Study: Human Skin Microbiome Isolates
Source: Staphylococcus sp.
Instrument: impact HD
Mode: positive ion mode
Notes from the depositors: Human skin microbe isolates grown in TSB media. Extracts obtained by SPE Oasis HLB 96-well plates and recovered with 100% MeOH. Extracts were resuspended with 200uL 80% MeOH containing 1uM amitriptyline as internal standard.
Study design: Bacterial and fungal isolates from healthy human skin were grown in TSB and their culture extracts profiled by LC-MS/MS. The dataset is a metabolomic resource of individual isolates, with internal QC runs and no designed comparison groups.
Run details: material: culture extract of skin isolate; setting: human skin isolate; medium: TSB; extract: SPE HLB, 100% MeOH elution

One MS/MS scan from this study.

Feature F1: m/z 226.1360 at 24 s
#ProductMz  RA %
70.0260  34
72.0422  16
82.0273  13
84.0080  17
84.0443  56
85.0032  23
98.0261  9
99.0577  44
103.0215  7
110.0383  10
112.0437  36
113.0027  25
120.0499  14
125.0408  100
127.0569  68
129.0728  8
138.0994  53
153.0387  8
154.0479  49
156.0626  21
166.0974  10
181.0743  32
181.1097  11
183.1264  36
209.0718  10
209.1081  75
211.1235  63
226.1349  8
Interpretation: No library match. No formula scored well. Mass differences fit NH3 to 209.1081.
